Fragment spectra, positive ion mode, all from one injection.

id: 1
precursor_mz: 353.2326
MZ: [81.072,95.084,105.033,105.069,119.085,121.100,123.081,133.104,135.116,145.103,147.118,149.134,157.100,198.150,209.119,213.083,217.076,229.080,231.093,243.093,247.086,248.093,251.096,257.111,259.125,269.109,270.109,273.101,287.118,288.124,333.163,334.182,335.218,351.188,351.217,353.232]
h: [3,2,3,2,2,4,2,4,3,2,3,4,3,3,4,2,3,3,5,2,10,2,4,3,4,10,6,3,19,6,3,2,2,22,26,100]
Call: Tentative composition C20H33O5+. A better scan would help confirm this. Retention 280 s.

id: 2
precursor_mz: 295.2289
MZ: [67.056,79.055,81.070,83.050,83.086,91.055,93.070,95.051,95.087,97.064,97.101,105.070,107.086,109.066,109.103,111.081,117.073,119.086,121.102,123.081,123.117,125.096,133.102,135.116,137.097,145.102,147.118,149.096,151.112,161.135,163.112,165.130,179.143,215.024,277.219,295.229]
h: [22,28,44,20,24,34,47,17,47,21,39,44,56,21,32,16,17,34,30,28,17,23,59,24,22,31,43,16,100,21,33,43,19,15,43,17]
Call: C18H31O3+; most likely C18H30O3 as [M+H]+. No structure assigned. Retention 280 s.
Fragment ions: 67.056 C5H7+ | 79.055 C6H7+ | 81.070 C6H9+ | 83.050 C5H7O+ | 83.086 C6H11+ | 91.055 C7H7+ | 93.070 C7H9+ | 95.051 C6H7O+ | 95.087 C7H11+ | 97.064 C6H9O+ | 97.101 C7H13+ | 105.070 C8H9+ | 107.086 C8H11+ | 109.066 C7H9O+ | 109.103 C8H13+ | 111.081 C7H11O+ | 119.086 C9H11+ | 121.102 C9H13+ | 123.081 C8H11O+ | 123.117 C9H15+ | 125.096 C8H13O+ | 133.102 C10H13+ | 135.116 C10H15+ | 137.097 C9H13O+ | 145.102 C11H13+ | 147.118 C11H15+ | 149.096 C10H13O+ | 151.112 C10H15O+ | 161.135 C12H17+ | 163.112 C11H15O+ | 179.143 C12H19O+ | 277.219 C18H29O2+ | 295.229 C18H31O3+ precursor

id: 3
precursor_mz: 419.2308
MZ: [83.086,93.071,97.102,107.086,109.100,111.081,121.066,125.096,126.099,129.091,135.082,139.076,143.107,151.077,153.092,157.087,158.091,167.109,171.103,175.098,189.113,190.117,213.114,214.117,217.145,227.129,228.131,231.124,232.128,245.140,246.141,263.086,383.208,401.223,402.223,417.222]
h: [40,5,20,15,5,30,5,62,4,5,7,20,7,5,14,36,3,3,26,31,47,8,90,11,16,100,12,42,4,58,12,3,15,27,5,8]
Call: Tentative composition C20H35O9+. Retention 279 s.
Fragment ions: 83.086 C6H11+ | 93.071 C7H9+ | 97.102 C7H13+ | 107.086 C8H11+ | 109.100 C8H13+ | 111.081 C7H11O+ | 121.066 C8H9O+ | 125.096 C8H13O+ | 129.091 C7H13O2+ | 135.082 C9H11O+ | 139.076 C8H11O2+ | 143.107 C8H15O2+ | 151.077 C9H11O2+ | 153.092 C9H13O2+ | 157.087 C8H13O3+ | 171.103 C9H15O3+ | 175.098 C8H15O4+ | 189.113 C9H17O4+ | 213.114 C11H17O4+ | 217.145 C11H21O4+ | 227.129 C12H19O4+ | 231.124 C11H19O5+ | 245.140 C12H21O5+ | 383.208 C20H31O7+

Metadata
Sample origin: Homo sapiens
Mass spectrometer: maXis
Preparation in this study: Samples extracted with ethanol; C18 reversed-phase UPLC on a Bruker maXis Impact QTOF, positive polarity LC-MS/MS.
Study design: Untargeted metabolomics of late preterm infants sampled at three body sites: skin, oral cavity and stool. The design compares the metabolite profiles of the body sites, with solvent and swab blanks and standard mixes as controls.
Material: oral cavity swab
Clinical group: healthy late preterm infant
Method: C18 RP-UPLC maXis Impact positive mode
Tags: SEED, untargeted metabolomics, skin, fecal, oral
